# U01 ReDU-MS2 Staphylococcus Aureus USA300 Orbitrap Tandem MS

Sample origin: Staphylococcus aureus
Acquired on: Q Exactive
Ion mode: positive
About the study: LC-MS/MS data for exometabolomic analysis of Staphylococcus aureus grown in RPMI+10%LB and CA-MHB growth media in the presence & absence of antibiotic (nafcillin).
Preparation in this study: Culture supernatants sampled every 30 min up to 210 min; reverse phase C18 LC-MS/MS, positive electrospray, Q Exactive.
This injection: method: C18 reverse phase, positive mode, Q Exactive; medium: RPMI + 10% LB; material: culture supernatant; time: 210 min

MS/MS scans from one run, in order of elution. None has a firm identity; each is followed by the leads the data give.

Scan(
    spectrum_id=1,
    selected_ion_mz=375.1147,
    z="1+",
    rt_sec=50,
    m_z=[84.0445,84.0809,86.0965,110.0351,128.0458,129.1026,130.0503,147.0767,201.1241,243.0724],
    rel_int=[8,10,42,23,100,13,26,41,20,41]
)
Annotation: [M+H]+ of C13H18N4O9; best candidate, uncertain: Nc1c(C(=O)NC(CC(=O)O)C(=O)O)ncn1C1OC(CO)C(O)C1O. (p = 0.62).
Ranked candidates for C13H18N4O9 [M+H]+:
  Nc1c(C(=O)NC(CC(=O)O)C(=O)O)ncn1C1OC(CO)C(O)C1O (0.62)
  none of these (0.38)
Annotated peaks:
  243.0724 C8H11N4O5+ (loss of C5H8O4)
  201.1241 C9H17N2O3+ (loss of C4H2N2O6)
  147.0767 C5H11N2O3+
  129.1026 C6H13N2O+
  128.0458 C4H6N3O2+
  110.0351 C4H4N3O+
  86.0965 C5H12N+
  84.0809 C5H10N+
  84.0445 C4H6NO+

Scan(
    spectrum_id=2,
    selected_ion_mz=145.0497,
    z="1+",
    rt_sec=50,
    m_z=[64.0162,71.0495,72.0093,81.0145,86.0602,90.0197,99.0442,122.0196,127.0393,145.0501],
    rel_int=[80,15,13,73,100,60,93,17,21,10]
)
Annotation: The ion is C6H9O4+. Some main peaks are unassigned, so the spectrum may be mixed.

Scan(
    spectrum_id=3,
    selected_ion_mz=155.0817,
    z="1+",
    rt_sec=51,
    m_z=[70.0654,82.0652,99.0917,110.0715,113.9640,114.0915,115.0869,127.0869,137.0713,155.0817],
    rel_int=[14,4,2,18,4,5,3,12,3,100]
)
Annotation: The ion is C7H11N2O2+. (p = 1.00).
Ranked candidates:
  Cyclo-prolylglycine, O=C1NCC(=O)N2CCCC12 as [M+H]+ (0.38)
  Glycyl-L-proline, NCC(=O)N1CCCC1C(=O)O as [M+H-H2O]+ (0.08)
  none of these (0.54)
Annotated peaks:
  155.0817 C7H11N2O2+ (precursor)
  137.0713 C7H9N2O+ (loss of H2O)
  127.0869 C6H11N2O+ (loss of CO)
  99.0917 C5H11N2+ (loss of C2O2)
  82.0652 C5H8N+ (loss of C2H3NO2)
  70.0654 C4H8N+ (loss of C3H3NO2)

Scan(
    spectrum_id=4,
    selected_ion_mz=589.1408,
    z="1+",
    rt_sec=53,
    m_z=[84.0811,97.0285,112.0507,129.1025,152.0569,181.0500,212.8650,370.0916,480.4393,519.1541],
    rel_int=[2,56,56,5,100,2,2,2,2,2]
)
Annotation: [M+H]+ of C19H25N8O12P; a weak lead is Nc1ccn(C2OC(COP(=O)(O)OC3C(CO)OC(n4cnc5c(=O)[nH]c(N)nc54)C3O)C(O)C2O)c(=O)n1 or something close to it. Likely class: Pyrimidine nucleotides. (p = 0.52).
Ranked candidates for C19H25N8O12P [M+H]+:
  Nc1ccn(C2OC(COP(=O)(O)OC3C(CO)OC(n4cnc5c(=O)[nH]c(N)nc54)C3O)C(O)C2O)c(=O)n1 (0.16)
  Nc1ccn(C2OC(CO)C(OP(=O)(O)OCC3OC(n4cnc5c(=O)[nH]c(N)nc54)C(O)C3O)C2O)c(=O)n1 (0.06)
  N=c1ccn(C2OC(CO)C(O)C2OP(=O)(O)OCC2OC(n3cnc4c(O)nc(=N)[nH]c43)C(O)C2O)c(O)n1 (0.03)
  none of these (0.75)
Annotated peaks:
  152.0569 C5H6N5O+
  129.1025 C6H13N2O+
  112.0507 C4H6N3O+
  97.0285 C5H5O2+

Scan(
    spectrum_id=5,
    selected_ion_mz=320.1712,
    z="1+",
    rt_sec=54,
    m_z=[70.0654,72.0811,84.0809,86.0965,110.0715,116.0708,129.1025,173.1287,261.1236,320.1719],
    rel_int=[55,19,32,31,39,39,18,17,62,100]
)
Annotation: [M+H]+ of C15H21N5O3; a weak lead is N=C(N)NCCCC1NC(=O)C(Cc2ccc(O)cc2)NC1=O or something close to it. (p = 0.68).
Ranked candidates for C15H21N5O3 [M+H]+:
  N=C(N)NCCCC1NC(=O)C(Cc2ccc(O)cc2)NC1=O (0.68)
  none of these (0.32)
Annotated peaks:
  320.1719 C15H22N5O3+ (precursor)
  261.1236 C14H17N2O3+ (loss of CH5N3)
  173.1287 C8H17N2O2+ (loss of C7H5N3O)
  129.1025 C6H13N2O+ (loss of C9H9N3O2)
  116.0708 C5H10NO2+
  110.0715 C5H8N3+
  86.0965 C5H12N+
  84.0809 C5H10N+
  72.0811 C4H10N+
  70.0654 C4H8N+

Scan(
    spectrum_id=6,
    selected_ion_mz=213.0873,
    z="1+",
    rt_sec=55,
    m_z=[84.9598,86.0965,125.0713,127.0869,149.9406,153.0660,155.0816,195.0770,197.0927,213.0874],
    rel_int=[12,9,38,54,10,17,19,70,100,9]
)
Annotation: C9H13N2O4+; most likely C9H12N2O4 as [M+H]+. No structure assigned. (p = 0.89).
Ranked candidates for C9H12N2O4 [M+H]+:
  O=C(O)CC1NC(=O)C2CCCN2C1=O (0.49)
  2-(1-cyclobutyl-2,5-dioxoimidazolidin-4-yl)acetic acid, O=C(O)CC1NC(=O)N(C2CCC2)C1=O (0.03)
  none of these (0.48)
Annotated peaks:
  213.0874 C9H13N2O4+ (precursor)
  195.0770 C9H11N2O3+ (loss of H2O)
  155.0816 C7H11N2O2+ (loss of C2H2O2)
  153.0660 C7H9N2O2+ (loss of C2H4O2)
  127.0869 C6H11N2O+ (loss of C3H2O3)
  125.0713 C6H9N2O+ (loss of C3H4O3)

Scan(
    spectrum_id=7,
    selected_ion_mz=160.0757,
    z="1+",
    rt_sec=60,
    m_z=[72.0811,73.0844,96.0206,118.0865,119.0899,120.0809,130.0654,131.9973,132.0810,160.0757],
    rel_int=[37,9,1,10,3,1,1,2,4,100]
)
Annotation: Tentative composition C10H10NO+.

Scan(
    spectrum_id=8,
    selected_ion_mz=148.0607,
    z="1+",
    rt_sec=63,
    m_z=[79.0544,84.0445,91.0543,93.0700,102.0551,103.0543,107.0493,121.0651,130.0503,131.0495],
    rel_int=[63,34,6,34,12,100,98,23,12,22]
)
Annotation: The ion is C5H10NO4+. Some main peaks are unassigned, so the spectrum may be mixed.

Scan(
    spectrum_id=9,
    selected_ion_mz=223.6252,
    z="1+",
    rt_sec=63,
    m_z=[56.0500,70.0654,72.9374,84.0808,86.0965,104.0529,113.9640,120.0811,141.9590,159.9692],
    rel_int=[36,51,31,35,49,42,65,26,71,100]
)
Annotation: Unknown.

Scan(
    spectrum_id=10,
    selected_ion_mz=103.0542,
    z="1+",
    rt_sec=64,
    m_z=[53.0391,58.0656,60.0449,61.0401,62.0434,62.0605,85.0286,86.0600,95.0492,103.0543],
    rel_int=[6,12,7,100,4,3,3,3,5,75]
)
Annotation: Tentative composition C8H7+. Another ion of the same compound would help confirm this. Some main peaks are unassigned, so the spectrum may be mixed.

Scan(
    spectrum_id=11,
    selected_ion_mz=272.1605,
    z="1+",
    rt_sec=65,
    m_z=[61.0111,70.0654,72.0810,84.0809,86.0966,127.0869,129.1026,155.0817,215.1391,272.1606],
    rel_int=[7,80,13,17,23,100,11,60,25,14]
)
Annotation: [M+H]+ of C12H21N3O4; a weak lead is Gly-Pro-Val, CC(C)C(NC(=O)C1CCCN1C(=O)CN)C(=O)O or something close to it. Likely class: Polypeptides. (p = 0.66).
Ranked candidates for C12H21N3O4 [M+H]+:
  Gly-Pro-Val, CC(C)C(NC(=O)C1CCCN1C(=O)CN)C(=O)O (0.66)
  none of these (0.34)
Annotated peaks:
  272.1606 C12H22N3O4+ (precursor)
  215.1391 C10H19N2O3+ (loss of C2H3NO)
  155.0817 C7H11N2O2+ (loss of C5H11NO2)
  129.1026 C6H13N2O+ (loss of C6H9NO3)
  127.0869 C6H11N2O+ (loss of C6H11NO3)
  86.0966 C5H12N+ (loss of C7H10N2O4)
  84.0809 C5H10N+ (loss of C7H12N2O4)
  72.0810 C4H10N+
  70.0654 C4H8N+

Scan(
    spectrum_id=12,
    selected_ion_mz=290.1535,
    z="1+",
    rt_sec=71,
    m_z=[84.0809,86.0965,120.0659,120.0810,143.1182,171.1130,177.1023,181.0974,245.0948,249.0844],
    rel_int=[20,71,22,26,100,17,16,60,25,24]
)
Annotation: Low-mass fragments fit 143.1182 C7H15N2O+, 120.0810 C8H10N+, 120.0659 C4H10NO3+, 86.0965 C5H12N+, 84.0809 C5H10N+. Often a marker: 120.0810 (phenylalanine immonium), 86.0965 (leucine or isoleucine immonium), 84.0809 (lysine or pipecolate immonium); isomers are possible. Tentative formulas, best first: C12H24N3O3S+, score 0.36.

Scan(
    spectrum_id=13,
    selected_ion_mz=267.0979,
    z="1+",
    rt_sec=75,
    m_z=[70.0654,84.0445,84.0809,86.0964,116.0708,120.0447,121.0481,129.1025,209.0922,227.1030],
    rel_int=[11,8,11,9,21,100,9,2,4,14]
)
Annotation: Likely Aminobenzoyl-glutamate, Nc1ccc(C(=O)NC(CCC(=O)O)C(=O)O)cc1 (C12H14N2O5, [M+H]+). Likely class: Carboxylic acids and derivatives. (p = 0.73).
Ranked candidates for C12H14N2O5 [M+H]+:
  Aminobenzoyl-glutamate, Nc1ccc(C(=O)NC(CCC(=O)O)C(=O)O)cc1 (0.73)
  none of these (0.27)
Annotated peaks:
  120.0447 C7H6NO+ (piece *C(=O)c1ccc(N)cc1)
  116.0708 C5H10NO2+ (loss of C7H5NO3)
  84.0809 C5H10N+ (loss of C7H5NO5)
  84.0445 C4H6NO+ (loss of C8H9NO4)
  70.0654 C4H8N+ (loss of C8H7NO5)

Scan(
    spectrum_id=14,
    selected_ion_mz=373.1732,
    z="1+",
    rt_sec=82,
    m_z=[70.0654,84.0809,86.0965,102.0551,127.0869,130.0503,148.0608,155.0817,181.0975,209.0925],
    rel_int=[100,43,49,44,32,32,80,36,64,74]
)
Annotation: C15H25N4O7+; most likely C15H24N4O7 as [M+H]+. No structure assigned. (p = 0.73).
Annotated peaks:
  209.0925 C10H13N2O3+ (loss of C5H12N2O4)
  181.0975 C9H13N2O2+ (loss of C6H12N2O5)
  155.0817 C7H11N2O2+
  148.0608 C5H10NO4+
  130.0503 C5H8NO3+
  127.0869 C6H11N2O+
  102.0551 C4H8NO2+
  86.0965 C5H12N+
  84.0809 C5H10N+
  70.0654 C4H8N+

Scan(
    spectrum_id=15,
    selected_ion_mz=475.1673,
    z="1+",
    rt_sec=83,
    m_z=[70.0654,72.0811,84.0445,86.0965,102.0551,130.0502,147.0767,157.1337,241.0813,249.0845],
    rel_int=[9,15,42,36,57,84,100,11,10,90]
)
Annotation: C18H27N4O11+; most likely C18H26N4O11 as [M+H]+. No structure assigned. Likely class: Carboxylic acids and derivatives. (p = 0.90).
Annotated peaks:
  157.1337 C8H17N2O+
  147.0767 C5H11N2O3+
  130.0502 C5H8NO3+
  102.0551 C4H8NO2+
  86.0965 C5H12N+
  84.0445 C4H6NO+
  72.0811 C4H10N+
  70.0654 C4H8N+

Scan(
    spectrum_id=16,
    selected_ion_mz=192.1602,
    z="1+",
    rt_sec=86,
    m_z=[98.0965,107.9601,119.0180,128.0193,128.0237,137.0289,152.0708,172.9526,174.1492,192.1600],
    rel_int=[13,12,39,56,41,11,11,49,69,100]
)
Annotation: C9H22NO3+; most likely C9H21NO3 as [M+H]+. No structure assigned. Some main peaks are unassigned, so the spectrum may be mixed.

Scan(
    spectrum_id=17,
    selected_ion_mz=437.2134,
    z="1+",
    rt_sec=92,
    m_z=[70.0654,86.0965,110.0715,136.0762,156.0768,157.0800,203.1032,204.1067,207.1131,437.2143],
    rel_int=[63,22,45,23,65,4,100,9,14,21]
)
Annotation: C19H29N6O6+; most likely C19H30N6O7 as [M+H-H2O]+. No structure assigned. Likely class: Polypeptides. This scan alone may not settle the call. (p = 0.80).
Ranked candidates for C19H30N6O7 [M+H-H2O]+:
  CCC(C)C(NC(=O)CNC(=O)C(N)CCC(=O)O)C(=O)NC(Cc1cnc[nH]1)C(=O)O (in silico) (0.11)
  none of these (0.89)
Annotated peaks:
  437.2143 C19H29N6O6+ (precursor)
  207.1131 C11H15N2O2+
  203.1032 C8H15N2O4+
  156.0768 C6H10N3O2+
  136.0762 C8H10NO+
  110.0715 C5H8N3+
  86.0965 C5H12N+
  70.0654 C4H8N+

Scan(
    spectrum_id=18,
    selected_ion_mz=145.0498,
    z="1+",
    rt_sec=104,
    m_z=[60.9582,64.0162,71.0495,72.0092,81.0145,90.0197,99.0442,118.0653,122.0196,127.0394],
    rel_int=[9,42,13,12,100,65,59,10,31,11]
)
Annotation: The ion is C6H9O4+. Some main peaks are unassigned, so the spectrum may be mixed.

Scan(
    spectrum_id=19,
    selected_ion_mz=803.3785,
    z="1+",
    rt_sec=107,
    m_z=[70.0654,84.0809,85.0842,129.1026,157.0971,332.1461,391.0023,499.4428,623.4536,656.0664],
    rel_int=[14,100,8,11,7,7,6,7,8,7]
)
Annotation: Low-mass fragments fit 129.1026 C6H13N2O+, 84.0809 C5H10N+, 70.0654 C4H8N+. Often a marker: 84.0809 (lysine or pipecolate immonium); isomers are possible.

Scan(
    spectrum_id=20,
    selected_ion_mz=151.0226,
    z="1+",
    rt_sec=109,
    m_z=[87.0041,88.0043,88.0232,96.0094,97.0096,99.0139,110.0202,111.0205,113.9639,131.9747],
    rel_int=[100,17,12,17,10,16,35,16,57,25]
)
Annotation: Unassigned.

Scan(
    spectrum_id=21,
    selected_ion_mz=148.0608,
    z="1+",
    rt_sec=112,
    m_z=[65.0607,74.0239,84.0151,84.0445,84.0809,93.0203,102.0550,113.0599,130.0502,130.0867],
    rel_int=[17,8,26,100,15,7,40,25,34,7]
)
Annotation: Likely glutamic acid, NC(CCC(=O)O)C(=O)O (C5H9NO4, [M+H]+). (p = 0.79).
Ranked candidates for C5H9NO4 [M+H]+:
  glutamic acid, NC(CCC(=O)O)C(=O)O (0.79)
  4,5-dihydroxypyrrolidine-2-carboxylic acid, O=C(O)C1CC(O)C(O)N1 (0.04)
  none of these (0.17)
Annotated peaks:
  130.0502 C5H8NO3+ (loss of H2O)
  102.0550 C4H8NO2+ (loss of CH2O2)
  84.0445 C4H6NO+ (loss of CH2O2 + H2O)
  74.0239 C2H4NO2+ (loss of C3H6O2)

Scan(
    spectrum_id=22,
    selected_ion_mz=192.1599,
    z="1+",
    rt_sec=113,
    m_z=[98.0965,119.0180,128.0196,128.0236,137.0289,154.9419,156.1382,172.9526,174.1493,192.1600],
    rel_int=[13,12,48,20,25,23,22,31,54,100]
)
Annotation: C9H22NO3+; most likely C9H21NO3 as [M+H]+. No structure assigned.

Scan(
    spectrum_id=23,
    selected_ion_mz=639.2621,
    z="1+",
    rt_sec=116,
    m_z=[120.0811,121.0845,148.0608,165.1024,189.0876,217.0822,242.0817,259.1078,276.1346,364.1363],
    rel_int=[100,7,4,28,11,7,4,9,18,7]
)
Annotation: [M+H]+ of C27H38N6O12; a weak lead is NC(=O)CCC(NC(=O)C(N)Cc1ccccc1)C(=O)NC(CO)C(=O)NC(CCC(=O)O)C(=O)NC(CCC(=O)O)C(=O)O or something close to it. Likely class: Carboxylic acids and derivatives. (p = 0.67).
Ranked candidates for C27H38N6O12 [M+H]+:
  NC(=O)CCC(NC(=O)C(N)Cc1ccccc1)C(=O)NC(CO)C(=O)NC(CCC(=O)O)C(=O)NC(CCC(=O)O)C(=O)O (0.67)
  none of these (0.33)
Annotated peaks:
  364.1363 C13H22N3O9+
  276.1346 C14H18N3O3+
  259.1078 C14H15N2O3+
  217.0822 C8H13N2O5+
  189.0876 C7H13N2O4+
  165.1024 C9H13N2O+
  120.0811 C8H10N+

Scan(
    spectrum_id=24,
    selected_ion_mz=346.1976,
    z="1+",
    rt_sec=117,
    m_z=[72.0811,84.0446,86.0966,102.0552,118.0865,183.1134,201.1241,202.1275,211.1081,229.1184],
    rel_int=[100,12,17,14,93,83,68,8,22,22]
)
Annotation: [M+H]+ of C15H27N3O6; a weak lead is Glu-Val-Val, CC(C)C(NC(=O)C(NC(=O)C(N)CCC(=O)O)C(C)C)C(=O)O or something close to it. (p = 0.61).
Ranked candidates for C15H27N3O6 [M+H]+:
  Glu-Val-Val, CC(C)C(NC(=O)C(NC(=O)C(N)CCC(=O)O)C(C)C)C(=O)O (0.61)
  none of these (0.39)
Annotated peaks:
  229.1184 C10H17N2O4+ (loss of C5H11NO2)
  211.1081 C10H15N2O3+ (loss of C5H13NO3)
  201.1241 C9H17N2O3+ (loss of C6H11NO3)
  183.1134 C9H15N2O2+ (loss of C6H13NO4)
  118.0865 C5H12NO2+
  102.0552 C4H8NO2+
  86.0966 C5H12N+
  84.0446 C4H6NO+
  72.0811 C4H10N+

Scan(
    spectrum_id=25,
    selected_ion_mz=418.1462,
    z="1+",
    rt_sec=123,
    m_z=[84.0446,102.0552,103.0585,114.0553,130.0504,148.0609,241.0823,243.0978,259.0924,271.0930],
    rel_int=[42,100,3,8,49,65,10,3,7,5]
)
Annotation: C16H24N3O10+; most likely C16H23N3O10 as [M+H]+. No structure assigned. (p = 0.80).
Annotated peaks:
  271.0930 C11H15N2O6+ (loss of C5H9NO4)
  259.0924 C10H15N2O6+ (loss of C6H9NO4)
  241.0823 C10H13N2O5+ (loss of C6H11NO5)
  148.0609 C5H10NO4+
  130.0504 C5H8NO3+
  114.0553 C5H8NO2+
  102.0552 C4H8NO2+
  84.0446 C4H6NO+

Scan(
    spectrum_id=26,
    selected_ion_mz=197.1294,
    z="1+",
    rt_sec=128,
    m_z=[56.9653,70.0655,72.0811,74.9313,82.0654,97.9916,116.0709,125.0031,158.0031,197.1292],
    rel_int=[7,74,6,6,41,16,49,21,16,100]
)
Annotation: Tentative composition C10H17N2O2+. This spectrum alone may not be enough to confirm it. (p = 0.64).
Annotated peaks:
  197.1292 C10H17N2O2+ (precursor)
  116.0709 C5H10NO2+ (loss of C5H7N)
  82.0654 C5H8N+ (loss of C5H9NO2)
  72.0811 C4H10N+ (loss of C6H7NO2)
  70.0655 C4H8N+ (loss of C6H9NO2)

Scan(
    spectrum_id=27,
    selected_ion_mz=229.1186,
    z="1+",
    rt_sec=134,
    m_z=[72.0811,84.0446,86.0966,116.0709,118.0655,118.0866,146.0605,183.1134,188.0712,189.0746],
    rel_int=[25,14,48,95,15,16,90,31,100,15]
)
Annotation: Tentative composition C10H17N2O4+. Likely class: Carboxylic acids and derivatives. May be an in-source fragment. (p = 0.81).
Annotated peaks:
  183.1134 C9H15N2O2+ (loss of CH2O2)
  146.0605 C9H8NO+ (loss of CH9NO3)
  118.0866 C5H12NO2+ (loss of C5H5NO2)
  118.0655 C8H8N+ (loss of C2H9NO4)
  116.0709 C5H10NO2+ (loss of C5H7NO2)
  86.0966 C5H12N+ (loss of C5H5NO4)
  84.0446 C4H6NO+ (loss of C6H11NO3)
  72.0811 C4H10N+ (loss of C6H7NO4)

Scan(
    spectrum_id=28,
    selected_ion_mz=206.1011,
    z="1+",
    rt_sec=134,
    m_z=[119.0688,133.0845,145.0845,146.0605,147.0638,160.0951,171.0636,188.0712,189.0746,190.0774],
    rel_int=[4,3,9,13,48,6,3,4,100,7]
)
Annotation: Reads as magnesium adduct ion (MgC8H17NO2Na+). (p = 0.74)

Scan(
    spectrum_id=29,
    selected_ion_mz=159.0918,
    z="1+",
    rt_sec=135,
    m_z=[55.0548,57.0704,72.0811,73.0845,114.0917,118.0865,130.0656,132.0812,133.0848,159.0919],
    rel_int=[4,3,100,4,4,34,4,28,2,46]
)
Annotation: The ion is C10H11N2+.

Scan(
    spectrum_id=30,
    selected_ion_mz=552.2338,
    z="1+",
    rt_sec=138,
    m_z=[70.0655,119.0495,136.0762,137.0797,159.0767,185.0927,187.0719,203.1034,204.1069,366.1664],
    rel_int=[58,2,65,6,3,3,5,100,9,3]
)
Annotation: [M+H]+ of C24H33N5O10; a weak lead is CC(NC(=O)C(N)CC(=O)O)C(=O)NC(Cc1ccc(O)cc1)C(=O)N1CCCC1C(=O)NC(CO)C(=O)O or something close to it. Likely class: Polypeptides. (p = 0.52).
Ranked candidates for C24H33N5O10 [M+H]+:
  CC(NC(=O)C(N)CC(=O)O)C(=O)NC(Cc1ccc(O)cc1)C(=O)N1CCCC1C(=O)NC(CO)C(=O)O (0.24)
  NCC(=O)NC(CCC(=O)O)C(=O)NC(Cc1ccc(O)cc1)C(=O)N1CCCC1C(=O)NC(CO)C(=O)O (in silico) (0.03)
  none of these (0.73)
Annotated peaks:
  203.1034 C8H15N2O4+
  187.0719 C7H11N2O4+
  136.0762 C8H10NO+
  70.0655 C4H8N+
